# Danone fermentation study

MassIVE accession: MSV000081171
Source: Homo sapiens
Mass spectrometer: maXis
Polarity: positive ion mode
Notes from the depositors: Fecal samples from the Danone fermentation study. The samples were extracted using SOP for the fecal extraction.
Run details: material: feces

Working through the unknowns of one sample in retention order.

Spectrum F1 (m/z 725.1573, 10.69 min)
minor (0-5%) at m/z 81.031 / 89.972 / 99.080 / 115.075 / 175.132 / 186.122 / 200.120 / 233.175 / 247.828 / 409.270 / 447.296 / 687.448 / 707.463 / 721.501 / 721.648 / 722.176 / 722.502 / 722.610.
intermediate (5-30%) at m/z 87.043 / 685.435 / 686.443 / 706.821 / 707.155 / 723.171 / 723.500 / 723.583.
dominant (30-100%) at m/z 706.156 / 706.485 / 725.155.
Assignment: By mass alone: 115.075 C6H11O2+, 99.080 C6H11O+, 87.043 C4H7O2+.

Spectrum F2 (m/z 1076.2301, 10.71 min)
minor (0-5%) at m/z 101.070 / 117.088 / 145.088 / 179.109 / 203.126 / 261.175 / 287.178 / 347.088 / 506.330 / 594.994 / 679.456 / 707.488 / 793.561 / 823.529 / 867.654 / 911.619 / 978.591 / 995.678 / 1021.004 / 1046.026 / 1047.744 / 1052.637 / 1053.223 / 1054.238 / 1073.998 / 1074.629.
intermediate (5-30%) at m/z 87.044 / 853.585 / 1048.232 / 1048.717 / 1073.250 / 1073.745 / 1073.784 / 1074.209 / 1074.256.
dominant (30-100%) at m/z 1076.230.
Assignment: Neutral losses: CO to 1048.232. By mass alone: 101.070 C4H9N2O+, 87.044 C4H7O2+.

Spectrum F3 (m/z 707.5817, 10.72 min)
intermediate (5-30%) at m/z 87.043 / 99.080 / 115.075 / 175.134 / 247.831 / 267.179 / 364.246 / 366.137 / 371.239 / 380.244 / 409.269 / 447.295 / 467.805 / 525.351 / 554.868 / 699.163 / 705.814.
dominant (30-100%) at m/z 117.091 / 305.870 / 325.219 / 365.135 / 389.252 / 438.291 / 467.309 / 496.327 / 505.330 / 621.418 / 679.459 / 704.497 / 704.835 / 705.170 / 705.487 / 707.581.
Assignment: By mass alone: 117.091 C6H13O2+, 115.075 C6H11O2+, 87.043 C4H7O2+.

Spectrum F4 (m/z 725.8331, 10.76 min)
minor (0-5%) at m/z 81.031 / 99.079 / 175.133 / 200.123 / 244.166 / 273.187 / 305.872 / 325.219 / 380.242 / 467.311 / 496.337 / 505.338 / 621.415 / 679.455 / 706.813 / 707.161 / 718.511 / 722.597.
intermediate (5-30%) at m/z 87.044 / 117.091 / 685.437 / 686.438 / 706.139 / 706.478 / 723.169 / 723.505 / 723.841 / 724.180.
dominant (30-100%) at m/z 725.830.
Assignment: By mass alone: 117.091 C6H13O2+, 87.044 C4H7O2+.

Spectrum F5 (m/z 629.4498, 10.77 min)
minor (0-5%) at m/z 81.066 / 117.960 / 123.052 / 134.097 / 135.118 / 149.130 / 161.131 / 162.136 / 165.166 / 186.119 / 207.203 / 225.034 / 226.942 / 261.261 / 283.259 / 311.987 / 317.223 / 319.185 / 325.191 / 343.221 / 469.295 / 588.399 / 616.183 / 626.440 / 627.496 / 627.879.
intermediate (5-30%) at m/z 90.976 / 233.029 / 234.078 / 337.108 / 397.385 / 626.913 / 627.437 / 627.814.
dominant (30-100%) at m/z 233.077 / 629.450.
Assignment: Tentative composition C37H61N2O6+. A better scan would help confirm this. Estimated probability 0.76.
Peak formulas, by exact mass: m/z 161.131 C12H17+; m/z 233.077 C8H13N2O6+; m/z 317.223 C19H29N2O2+; m/z 319.185 C14H27N2O6+; m/z 325.191 C20H25N2O2+; m/z 337.108 C20H17O5+; m/z 343.221 C17H31N2O5+; m/z 469.295 C29H41O5+; m/z 629.450 C37H61N2O6+ (precursor)

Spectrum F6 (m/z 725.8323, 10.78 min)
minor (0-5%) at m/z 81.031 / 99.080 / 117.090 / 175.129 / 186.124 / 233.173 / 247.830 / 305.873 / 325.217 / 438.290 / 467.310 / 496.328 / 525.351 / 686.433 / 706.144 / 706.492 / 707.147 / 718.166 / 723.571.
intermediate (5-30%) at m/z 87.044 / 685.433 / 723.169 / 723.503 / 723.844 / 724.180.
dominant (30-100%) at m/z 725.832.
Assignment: By mass alone: 99.080 C6H11O+, 87.044 C4H7O2+.

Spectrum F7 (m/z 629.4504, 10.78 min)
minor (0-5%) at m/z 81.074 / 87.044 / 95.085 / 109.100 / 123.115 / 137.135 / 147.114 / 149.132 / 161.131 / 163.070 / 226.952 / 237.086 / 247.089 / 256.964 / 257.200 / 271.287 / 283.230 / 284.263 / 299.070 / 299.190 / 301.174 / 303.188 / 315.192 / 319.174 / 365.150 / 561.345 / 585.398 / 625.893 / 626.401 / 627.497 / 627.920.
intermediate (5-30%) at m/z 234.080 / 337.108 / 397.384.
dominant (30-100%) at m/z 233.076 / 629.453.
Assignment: Tentative composition C37H61N2O6+. A better scan would help confirm this. Estimated probability 0.78.
Peak formulas, by exact mass: m/z 87.044 C4H7O2+; m/z 95.085 C7H11+; m/z 149.132 C11H17+; m/z 163.070 C5H11N2O4+; m/z 233.076 C8H13N2O6+; m/z 237.086 C11H13N2O4+; m/z 257.200 C17H25N2+; m/z 301.174 C14H25N2O5+; m/z 629.453 C37H61N2O6+ (precursor)

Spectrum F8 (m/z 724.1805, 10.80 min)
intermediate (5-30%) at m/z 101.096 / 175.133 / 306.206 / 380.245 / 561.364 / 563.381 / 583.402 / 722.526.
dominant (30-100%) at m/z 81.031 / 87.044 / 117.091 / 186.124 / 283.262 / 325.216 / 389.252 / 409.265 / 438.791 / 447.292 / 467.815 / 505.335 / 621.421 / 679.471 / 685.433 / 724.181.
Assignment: By mass alone: 117.091 C6H13O2+, 101.096 C6H13O+, 87.044 C4H7O2+.

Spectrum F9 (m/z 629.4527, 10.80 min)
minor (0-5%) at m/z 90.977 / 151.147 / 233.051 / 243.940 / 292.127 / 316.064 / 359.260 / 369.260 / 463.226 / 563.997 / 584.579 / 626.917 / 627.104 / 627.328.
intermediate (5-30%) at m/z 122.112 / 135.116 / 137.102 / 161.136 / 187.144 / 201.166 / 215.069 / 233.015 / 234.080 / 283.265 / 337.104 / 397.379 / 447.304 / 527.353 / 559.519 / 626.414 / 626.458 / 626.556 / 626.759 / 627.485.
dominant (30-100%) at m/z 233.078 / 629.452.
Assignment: Tentative composition C37H61N2O6+. A better scan would help confirm this.

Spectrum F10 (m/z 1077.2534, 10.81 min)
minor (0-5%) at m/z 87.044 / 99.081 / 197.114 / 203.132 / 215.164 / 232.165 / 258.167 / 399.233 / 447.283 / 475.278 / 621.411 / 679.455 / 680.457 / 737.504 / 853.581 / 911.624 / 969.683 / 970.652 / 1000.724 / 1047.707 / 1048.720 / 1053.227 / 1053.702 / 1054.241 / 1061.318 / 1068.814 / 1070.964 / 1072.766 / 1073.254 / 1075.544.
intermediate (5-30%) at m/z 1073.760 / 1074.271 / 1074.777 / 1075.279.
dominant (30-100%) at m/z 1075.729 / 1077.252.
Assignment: By mass alone: 99.081 C6H11O+, 87.044 C4H7O2+.

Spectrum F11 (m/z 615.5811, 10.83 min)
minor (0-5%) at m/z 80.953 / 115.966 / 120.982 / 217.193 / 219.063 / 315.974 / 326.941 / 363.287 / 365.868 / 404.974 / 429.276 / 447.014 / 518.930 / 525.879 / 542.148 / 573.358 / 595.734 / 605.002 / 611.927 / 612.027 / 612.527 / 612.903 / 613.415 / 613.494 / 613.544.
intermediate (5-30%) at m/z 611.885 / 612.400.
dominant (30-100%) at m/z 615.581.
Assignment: Tentative composition C38H76N2NaO2+. This ion alone may not settle the call.

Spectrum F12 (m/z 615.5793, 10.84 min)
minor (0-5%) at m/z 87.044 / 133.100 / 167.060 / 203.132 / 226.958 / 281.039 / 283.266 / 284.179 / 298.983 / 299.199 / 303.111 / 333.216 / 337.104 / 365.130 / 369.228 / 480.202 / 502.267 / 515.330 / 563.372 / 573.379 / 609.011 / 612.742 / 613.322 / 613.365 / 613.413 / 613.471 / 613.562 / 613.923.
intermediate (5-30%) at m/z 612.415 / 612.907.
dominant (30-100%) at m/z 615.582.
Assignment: Tentative composition C38H76N2NaO2+. This ion alone may not settle the call.

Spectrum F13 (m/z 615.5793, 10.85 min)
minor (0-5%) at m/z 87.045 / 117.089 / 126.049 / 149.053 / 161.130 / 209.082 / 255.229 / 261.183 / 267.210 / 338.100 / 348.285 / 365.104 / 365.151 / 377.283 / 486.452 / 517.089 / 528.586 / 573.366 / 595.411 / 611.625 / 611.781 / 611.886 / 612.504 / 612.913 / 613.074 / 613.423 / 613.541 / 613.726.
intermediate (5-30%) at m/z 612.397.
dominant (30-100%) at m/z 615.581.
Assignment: Tentative composition C38H76N2NaO2+. This ion alone may not settle the call.

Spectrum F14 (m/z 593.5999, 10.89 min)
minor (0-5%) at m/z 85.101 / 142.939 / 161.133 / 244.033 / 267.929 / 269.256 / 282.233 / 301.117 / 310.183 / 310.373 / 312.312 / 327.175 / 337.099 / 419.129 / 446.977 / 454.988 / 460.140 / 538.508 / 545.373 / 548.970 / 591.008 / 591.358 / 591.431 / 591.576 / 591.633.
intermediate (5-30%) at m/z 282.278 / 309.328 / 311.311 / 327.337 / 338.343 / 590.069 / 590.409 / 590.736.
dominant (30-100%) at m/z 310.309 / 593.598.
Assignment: [M+H]+ of C38H76N2O2; a weak lead is CCCCCCCCCCCCCCCCCC(=O)NCCNC(=O)CCCCCCCCCCCCCCCCC or something close to it. A better scan would help confirm this. Estimated probability 0.62.
Peak formulas, by exact mass: m/z 282.278 C18H36NO+; m/z 310.309 C20H40NO+; m/z 327.337 C20H43N2O+; m/z 593.598 C38H77N2O2+ (precursor)
Chance of each structure for C38H76N2O2 [M+H]+: CCCCCCCCCCCCCCCCCC(=O)NCCNC(=O)CCCCCCCCCCCCCCCCC: 0.62; CC(C)CCCCCCCCCCCCCCC(=O)NCCNC(=O)CCCCCCCCCCCCCCC(C)C: 0.03; something else: 0.35

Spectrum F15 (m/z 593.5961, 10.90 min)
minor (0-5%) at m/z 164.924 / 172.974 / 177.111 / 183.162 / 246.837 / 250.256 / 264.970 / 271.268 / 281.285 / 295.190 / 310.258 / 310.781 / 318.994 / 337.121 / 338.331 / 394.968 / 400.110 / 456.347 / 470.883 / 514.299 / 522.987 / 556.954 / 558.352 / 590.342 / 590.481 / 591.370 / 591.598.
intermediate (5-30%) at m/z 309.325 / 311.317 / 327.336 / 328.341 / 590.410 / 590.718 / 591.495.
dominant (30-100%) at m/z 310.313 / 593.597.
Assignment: Tentative composition C38H77N2O2+. A better scan would help confirm this.

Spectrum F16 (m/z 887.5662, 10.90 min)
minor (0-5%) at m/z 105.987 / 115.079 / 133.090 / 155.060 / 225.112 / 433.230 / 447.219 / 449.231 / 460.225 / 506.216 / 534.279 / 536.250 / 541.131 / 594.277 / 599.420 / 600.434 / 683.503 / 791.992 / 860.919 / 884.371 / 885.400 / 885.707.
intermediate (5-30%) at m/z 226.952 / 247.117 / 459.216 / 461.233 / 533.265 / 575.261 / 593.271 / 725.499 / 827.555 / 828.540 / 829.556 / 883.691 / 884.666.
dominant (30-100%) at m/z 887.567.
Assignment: Tentative composition C55H75N4O6+. Estimated probability 0.58.
Peak formulas, by exact mass: m/z 155.060 C10H7N2+; m/z 225.112 C12H17O4+; m/z 247.117 C11H19O6+; m/z 433.230 C23H33N2O6+; m/z 460.225 C32H30NO2+; m/z 506.216 C27H30N4O6+•; m/z 534.279 C30H38N4O5+•; m/z 536.250 C33H34N3O4+; m/z 575.261 C35H35N4O4+; m/z 593.271 C35H37N4O5+; m/z 600.434 C35H58N3O5+; m/z 827.555 C54H73N3O4+•; m/z 828.540 C54H72N2O5+•; m/z 829.556 C53H73N4O4+; m/z 887.567 C55H75N4O6+ (precursor)
